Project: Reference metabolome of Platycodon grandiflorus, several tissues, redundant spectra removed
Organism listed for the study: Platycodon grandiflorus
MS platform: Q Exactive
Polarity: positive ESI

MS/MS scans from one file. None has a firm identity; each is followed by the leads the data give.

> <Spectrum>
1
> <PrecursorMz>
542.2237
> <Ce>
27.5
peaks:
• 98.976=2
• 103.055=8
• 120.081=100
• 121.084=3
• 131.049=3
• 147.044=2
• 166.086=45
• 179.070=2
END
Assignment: Tentative composition C25H36NO12+. (p = 0.63).
Peak assignments: m/z 166.086 C9H12NO2+; m/z 120.081 C8H10N+; m/z 103.055 C8H7+

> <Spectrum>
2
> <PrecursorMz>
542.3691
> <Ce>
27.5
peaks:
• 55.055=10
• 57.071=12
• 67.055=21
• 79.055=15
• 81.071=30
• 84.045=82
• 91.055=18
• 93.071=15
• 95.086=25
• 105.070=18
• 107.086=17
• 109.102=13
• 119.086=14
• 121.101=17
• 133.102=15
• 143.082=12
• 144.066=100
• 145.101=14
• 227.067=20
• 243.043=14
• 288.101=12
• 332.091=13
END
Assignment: Tentative composition C29H52NO8+. (p = 0.57).
Peak assignments: m/z 145.101 C11H13+; m/z 144.066 C6H10NO3+; m/z 133.102 C10H13+; m/z 121.101 C9H13+; m/z 119.086 C9H11+; m/z 109.102 C8H13+; m/z 107.086 C8H11+; m/z 105.070 C8H9+; m/z 95.086 C7H11+; m/z 93.071 C7H9+; m/z 91.055 C7H7+; m/z 84.045 C4H6NO+; m/z 81.071 C6H9+; m/z 79.055 C6H7+; m/z 67.055 C5H7+; m/z 57.071 C4H9+; m/z 55.055 C4H7+

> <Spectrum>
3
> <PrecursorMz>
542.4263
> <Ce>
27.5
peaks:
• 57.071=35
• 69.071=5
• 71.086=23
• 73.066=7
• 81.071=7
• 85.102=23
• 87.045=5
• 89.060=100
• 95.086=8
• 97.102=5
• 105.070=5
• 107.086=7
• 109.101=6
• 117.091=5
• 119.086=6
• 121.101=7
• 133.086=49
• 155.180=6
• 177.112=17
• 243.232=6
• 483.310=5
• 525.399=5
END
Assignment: Tentatively CCCCCCCCCCCOCCOCCOCCOCCOCCOCCOCCOCCO or a related isomer (C27H56O9, [M+NH4]+). Likely class: Organooxygen compounds. (p = 0.51).
Peak assignments: m/z 243.232 C15H31O2+; m/z 177.112 C8H17O4+; m/z 155.180 C11H23+; m/z 133.086 C6H13O3+; m/z 121.101 C9H13+; m/z 119.086 C9H11+; m/z 117.091 C6H13O2+; m/z 109.101 C8H13+; m/z 107.086 C8H11+; m/z 105.070 C8H9+; m/z 97.102 C7H13+; m/z 95.086 C7H11+; m/z 89.060 C4H9O2+; m/z 87.045 C4H7O2+; m/z 85.102 C6H13+; m/z 81.071 C6H9+; m/z 73.066 C4H9O+; m/z 71.086 C5H11+; m/z 69.071 C5H9+; m/z 57.071 C4H9+
Chance of each structure for C27H56O9 [M+NH4]+: CCCCCCCCCCCOCCOCCOCCOCCOCCOCCOCCOCCO: 0.42; none of these: 0.58

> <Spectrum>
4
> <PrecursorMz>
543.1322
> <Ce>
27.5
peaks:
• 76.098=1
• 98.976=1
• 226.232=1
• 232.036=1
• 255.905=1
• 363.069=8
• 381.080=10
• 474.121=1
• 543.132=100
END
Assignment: Tentative composition C21H28NaO15+. (p = 0.78).
Peak assignments: m/z 543.132 precursor; m/z 381.080 C15H18NaO10+ (C6H10O5 lost); m/z 363.069 C15H16NaO9+ (C6H12O6 lost)

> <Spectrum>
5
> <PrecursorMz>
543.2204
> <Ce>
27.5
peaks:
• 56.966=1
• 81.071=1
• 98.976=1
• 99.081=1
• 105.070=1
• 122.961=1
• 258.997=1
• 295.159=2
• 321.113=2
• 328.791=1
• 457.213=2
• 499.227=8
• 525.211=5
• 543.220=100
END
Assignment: Tentative composition C27H36NaO10+.

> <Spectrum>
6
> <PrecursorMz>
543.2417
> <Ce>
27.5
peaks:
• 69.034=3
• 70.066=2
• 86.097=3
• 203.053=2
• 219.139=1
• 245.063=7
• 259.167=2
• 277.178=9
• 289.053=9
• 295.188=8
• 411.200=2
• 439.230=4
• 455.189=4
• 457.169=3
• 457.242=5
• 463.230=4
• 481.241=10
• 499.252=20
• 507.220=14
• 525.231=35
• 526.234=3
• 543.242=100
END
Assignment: Ion C24H40NaO12+, likely [M+Na]+ of C24H40O12; structure open. (p = 0.87).
Peak assignments: m/z 543.242 precursor; m/z 525.231 C24H38NaO11+ (H2O lost); m/z 499.252 C23H40NaO10+ (CO2 lost); m/z 481.241 C23H38NaO9+ (CH2O3 lost); m/z 463.230 C23H36NaO8+ (CH4O4 lost); m/z 457.242 C21H38NaO9+ (C3H2O3 lost); m/z 457.169 C19H30NaO11+ (C5H10O lost); m/z 455.189 C20H32NaO10+ (C4H8O2 lost); m/z 439.230 C21H36NaO8+ (C3H4O4 lost); m/z 411.200 C19H32NaO8+ (C5H8O4 lost); m/z 295.188 C15H28NaO4+; m/z 289.053 C9H14NaO9+; m/z 277.178 C15H26NaO3+; m/z 259.167 C15H24NaO2+; m/z 245.063 C8H14NaO7+; m/z 219.139 C14H19O2+; m/z 203.053 C6H12NaO6+; m/z 69.034 C4H5O+

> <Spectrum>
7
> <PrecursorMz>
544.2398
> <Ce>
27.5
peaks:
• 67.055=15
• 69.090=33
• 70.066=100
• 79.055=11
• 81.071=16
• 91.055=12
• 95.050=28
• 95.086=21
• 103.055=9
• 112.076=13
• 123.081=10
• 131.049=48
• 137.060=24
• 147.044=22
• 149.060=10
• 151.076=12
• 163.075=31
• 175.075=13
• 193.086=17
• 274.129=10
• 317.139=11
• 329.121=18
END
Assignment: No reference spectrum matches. Formula: undetermined. Low-mass fragments fit 123.081 C8H11O+, 112.076 C6H10NO+, 103.055 C8H7+, 95.086 C7H11+, 95.050 C6H7O+, 91.055 C7H7+, 79.055 C6H7+.

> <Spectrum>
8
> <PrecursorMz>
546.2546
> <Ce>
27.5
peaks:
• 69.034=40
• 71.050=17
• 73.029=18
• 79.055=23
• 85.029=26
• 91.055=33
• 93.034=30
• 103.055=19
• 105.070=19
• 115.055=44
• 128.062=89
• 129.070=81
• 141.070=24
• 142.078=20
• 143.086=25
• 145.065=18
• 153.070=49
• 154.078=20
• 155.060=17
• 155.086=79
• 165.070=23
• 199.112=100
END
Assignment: Likely Coreoside b, OCC=CC#CC#CC=CCCC(CCO)OC1OC(CO)C(O)C(O)C1OC1OCC(O)C(O)C1O or a close isomer (C25H36O12, [M+NH4]+). Likely class: Fatty Acyls. (p = 0.89).
Peak assignments: m/z 199.112 C14H15O+; m/z 165.070 C13H9+; m/z 155.086 C12H11+; m/z 154.078 C12H10+•; m/z 153.070 C12H9+; m/z 145.065 C10H9O+; m/z 143.086 C11H11+; m/z 142.078 C11H10+•; m/z 141.070 C11H9+; m/z 129.070 C10H9+; m/z 128.062 C10H8+•; m/z 115.055 C9H7+; m/z 105.070 C8H9+; m/z 103.055 C8H7+; m/z 93.034 C6H5O+; m/z 91.055 C7H7+; m/z 85.029 C4H5O2+; m/z 79.055 C6H7+; m/z 73.029 C3H5O2+; m/z 71.050 C4H7O+; m/z 69.034 C4H5O+
Chance of each structure for C25H36O12 [M+NH4]+: Coreoside b, OCC=CC#CC#CC=CCCC(CCO)OC1OC(CO)C(O)C(O)C1OC1OCC(O)C(O)C1O: 0.37; none of these: 0.63

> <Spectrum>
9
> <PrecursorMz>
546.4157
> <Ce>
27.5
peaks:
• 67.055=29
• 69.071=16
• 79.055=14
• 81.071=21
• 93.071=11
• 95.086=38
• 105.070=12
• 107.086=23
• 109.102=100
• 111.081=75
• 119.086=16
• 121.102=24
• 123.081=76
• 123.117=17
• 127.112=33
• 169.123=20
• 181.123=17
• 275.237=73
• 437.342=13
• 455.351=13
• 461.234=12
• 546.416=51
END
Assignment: Tentative composition C33H56NO5+. (p = 0.83).
Peak assignments: m/z 546.416 precursor; m/z 437.342 C30H45O2+ (C3H11NO3 lost); m/z 275.237 C19H31O+; m/z 181.123 C11H17O2+; m/z 169.123 C10H17O2+; m/z 127.112 C8H15O+; m/z 123.117 C9H15+; m/z 123.081 C8H11O+; m/z 121.102 C9H13+; m/z 119.086 C9H11+; m/z 111.081 C7H11O+; m/z 109.102 C8H13+; m/z 107.086 C8H11+; m/z 105.070 C8H9+; m/z 95.086 C7H11+; m/z 93.071 C7H9+; m/z 81.071 C6H9+; m/z 79.055 C6H7+; m/z 69.071 C5H9+; m/z 67.055 C5H7+

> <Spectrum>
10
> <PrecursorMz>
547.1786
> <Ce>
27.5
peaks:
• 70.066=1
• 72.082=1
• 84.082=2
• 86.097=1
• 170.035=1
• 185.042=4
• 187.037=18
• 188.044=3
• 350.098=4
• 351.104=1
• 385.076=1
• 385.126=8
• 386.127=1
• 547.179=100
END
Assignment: Tentatively COc1cc(C(O)C(CO)Oc2ccc(C=CCO)cc2OC2OC(CO)C(O)C(O)C2O)ccc1O or a related isomer (C25H32O12, [M+Na]+). (p = 0.51).
Peak assignments: m/z 547.179 precursor; m/z 385.126 C19H22NaO7+ (C6H10O5 lost); m/z 350.098 C15H19NaO8+•; m/z 188.044 C9H9NaO3+•; m/z 187.037 C9H8NaO3+; m/z 185.042 C6H10NaO5+
Chance of each structure for C25H32O12 [M+Na]+: COc1cc(C(O)C(CO)Oc2ccc(C=CCO)cc2OC2OC(CO)C(O)C(O)C2O)ccc1O: 0.18; COc1cc(C(O)C(O)COc2ccc(C=COC3OC(CO)C(O)C(O)C3O)cc2OC)ccc1O: 0.07; none of these: 0.75

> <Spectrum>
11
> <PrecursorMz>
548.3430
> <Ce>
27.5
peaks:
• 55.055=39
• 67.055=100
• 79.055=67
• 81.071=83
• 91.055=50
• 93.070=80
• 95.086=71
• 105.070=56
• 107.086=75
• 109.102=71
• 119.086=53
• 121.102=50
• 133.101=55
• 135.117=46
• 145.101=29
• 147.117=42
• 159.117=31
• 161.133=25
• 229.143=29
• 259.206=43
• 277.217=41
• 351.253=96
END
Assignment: Tentatively the lipid MGMG 18:3;O (C27H46O10, [M+NH4]+). (p = 0.55).
Peak assignments: m/z 351.253 C21H35O4+ (C6H15NO6 lost); m/z 277.217 C18H29O2+; m/z 259.206 C18H27O+; m/z 229.143 C12H21O4+; m/z 161.133 C12H17+; m/z 159.117 C12H15+; m/z 147.117 C11H15+; m/z 145.101 C11H13+; m/z 135.117 C10H15+; m/z 133.101 C10H13+; m/z 121.102 C9H13+; m/z 119.086 C9H11+; m/z 109.102 C8H13+; m/z 107.086 C8H11+; m/z 105.070 C8H9+; m/z 95.086 C7H11+; m/z 93.070 C7H9+; m/z 91.055 C7H7+; m/z 81.071 C6H9+; m/z 79.055 C6H7+; m/z 67.055 C5H7+; m/z 55.055 C4H7+

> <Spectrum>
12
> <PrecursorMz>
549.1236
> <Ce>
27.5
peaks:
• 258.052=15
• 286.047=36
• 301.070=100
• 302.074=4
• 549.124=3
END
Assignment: The ion is C25H25O14+.

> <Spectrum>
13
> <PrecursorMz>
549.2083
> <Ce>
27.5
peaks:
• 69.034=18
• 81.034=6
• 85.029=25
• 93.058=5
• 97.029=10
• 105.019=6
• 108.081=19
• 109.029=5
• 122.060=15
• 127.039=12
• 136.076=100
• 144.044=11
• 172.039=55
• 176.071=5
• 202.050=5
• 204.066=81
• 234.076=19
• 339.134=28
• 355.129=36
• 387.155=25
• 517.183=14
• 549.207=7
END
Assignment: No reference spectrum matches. Ranked ion formulas (unconfirmed): C26H33N2O11+ 0.43. Precursor loses CH4O to 517.183. Low-mass fragments fit 136.076 C8H10NO+, 127.039 C6H7O3+, 122.060 C7H8NO+, 109.029 C6H5O2+, 108.081 C7H10N+, 105.019 C3H5O4+, 97.029 C5H5O2+, 85.029 C4H5O2+, 81.034 C5H5O+.

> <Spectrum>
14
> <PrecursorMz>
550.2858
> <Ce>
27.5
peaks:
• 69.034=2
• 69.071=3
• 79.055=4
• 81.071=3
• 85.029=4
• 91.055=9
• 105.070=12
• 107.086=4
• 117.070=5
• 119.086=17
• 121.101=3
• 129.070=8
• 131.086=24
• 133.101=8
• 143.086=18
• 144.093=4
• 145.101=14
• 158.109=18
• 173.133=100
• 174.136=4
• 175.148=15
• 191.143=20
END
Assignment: Ion C25H44NO12+, likely [M+NH4]+ of C25H40O12; structure open. (p = 0.74).
Peak assignments: m/z 191.143 C13H19O+; m/z 175.148 C13H19+; m/z 173.133 C13H17+; m/z 158.109 C12H14+•; m/z 145.101 C11H13+; m/z 143.086 C11H11+; m/z 133.101 C10H13+; m/z 131.086 C10H11+; m/z 129.070 C10H9+; m/z 119.086 C9H11+; m/z 117.070 C9H9+; m/z 105.070 C8H9+; m/z 91.055 C7H7+; m/z 85.029 C4H5O2+

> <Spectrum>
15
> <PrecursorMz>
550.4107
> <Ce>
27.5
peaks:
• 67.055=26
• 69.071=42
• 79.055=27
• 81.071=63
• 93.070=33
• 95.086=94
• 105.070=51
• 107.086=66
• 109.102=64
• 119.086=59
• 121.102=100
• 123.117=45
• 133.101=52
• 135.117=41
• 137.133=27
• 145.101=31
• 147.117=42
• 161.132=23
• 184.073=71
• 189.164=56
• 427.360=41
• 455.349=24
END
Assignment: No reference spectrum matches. Formula: undetermined. Low-mass fragments fit 147.117 C11H15+, 145.101 C11H13+, 137.133 C10H17+, 135.117 C10H15+, 133.101 C10H13+, 123.117 C9H15+, 121.102 C9H13+, 119.086 C9H11+, 109.102 C8H13+, 107.086 C8H11+, 105.070 C8H9+, 95.086 C7H11+, 93.070 C7H9+, 81.071 C6H9+.
